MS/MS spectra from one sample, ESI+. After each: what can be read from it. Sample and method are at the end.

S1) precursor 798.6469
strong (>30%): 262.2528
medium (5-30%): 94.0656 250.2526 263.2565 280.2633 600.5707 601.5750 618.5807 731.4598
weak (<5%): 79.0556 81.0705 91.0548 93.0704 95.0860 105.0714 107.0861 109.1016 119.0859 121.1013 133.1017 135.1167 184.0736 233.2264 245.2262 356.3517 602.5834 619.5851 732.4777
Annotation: A weak lead: HexCer 40:2;O3, C46H87NO9, [M+H]+. It comes off at 6.4 min.
Assigned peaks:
81.0705 = C6H9+
94.0656 = C6H8N+
95.0860 = C7H11+
121.1013 = C9H13+
262.2528 = C18H32N+
280.2633 = C18H34NO+
601.5750 = C44H73+
619.5851 = C44H75O+

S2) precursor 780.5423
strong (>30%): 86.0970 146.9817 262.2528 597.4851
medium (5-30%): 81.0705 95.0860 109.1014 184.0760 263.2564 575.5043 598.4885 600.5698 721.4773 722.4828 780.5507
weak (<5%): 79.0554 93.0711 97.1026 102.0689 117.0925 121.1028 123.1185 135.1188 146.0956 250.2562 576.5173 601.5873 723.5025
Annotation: A weak lead: PC 34:3, C42H78NO8P, [M+Na]+. The selected precursor is its M+2 isotope peak. It comes off at 6.4 min.

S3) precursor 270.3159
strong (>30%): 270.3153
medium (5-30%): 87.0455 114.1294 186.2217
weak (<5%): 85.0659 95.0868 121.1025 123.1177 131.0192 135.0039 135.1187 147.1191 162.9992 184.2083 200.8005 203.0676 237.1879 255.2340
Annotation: Composition C18H40N+; not identified further. It comes off at 6.5 min.

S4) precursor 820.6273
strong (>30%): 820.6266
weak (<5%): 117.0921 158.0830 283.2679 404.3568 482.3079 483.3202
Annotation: Composition C46H87NNaO9+; not identified further. This ion alone may not settle the call. It comes off at 6.5 min.

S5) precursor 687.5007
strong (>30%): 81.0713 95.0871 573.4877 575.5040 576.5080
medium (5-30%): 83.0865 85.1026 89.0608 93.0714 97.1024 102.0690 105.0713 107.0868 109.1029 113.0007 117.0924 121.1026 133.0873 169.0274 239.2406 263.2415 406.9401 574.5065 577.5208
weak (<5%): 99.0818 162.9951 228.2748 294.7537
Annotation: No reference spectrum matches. No formula scored well. Small ions: 89.0608 C4H9O2+, 83.0865 C6H11+. It comes off at 6.5 min.

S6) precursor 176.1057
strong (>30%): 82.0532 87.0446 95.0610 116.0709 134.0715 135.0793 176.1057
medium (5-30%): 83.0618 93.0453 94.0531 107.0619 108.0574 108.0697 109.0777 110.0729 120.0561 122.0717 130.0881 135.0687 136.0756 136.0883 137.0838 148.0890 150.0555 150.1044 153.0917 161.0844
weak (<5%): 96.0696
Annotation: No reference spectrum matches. No formula scored well. Small ions: 134.0715 C7H8N3+, 122.0717 C6H8N3+, 120.0561 C6H6N3+. It comes off at 6.5 min.

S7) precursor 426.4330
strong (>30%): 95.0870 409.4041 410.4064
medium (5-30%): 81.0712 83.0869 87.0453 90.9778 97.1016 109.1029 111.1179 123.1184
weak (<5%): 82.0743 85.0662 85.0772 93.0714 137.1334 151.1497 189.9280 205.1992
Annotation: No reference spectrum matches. No formula scored well. Small ions: 111.1179 C8H15+, 97.1016 C7H13+. It comes off at 6.6 min.

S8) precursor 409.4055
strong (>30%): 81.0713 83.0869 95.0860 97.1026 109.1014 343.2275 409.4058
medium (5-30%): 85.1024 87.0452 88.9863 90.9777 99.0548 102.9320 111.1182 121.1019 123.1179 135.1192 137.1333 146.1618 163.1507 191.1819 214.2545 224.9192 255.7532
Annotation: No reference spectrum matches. No formula scored well. Small ions: 137.1333 C10H17+, 123.1179 C9H15+, 121.1019 C9H13+, 109.1014 C8H13+, 95.0860 C7H11+. It comes off at 6.6 min.

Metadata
Instrument: Q-Exactive
Study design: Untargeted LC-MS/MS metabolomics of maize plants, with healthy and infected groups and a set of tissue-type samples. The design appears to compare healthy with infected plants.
Method: Q-Exactive LC-MS/MS
Run type: blank
Project: 3D-Maize I
Accession: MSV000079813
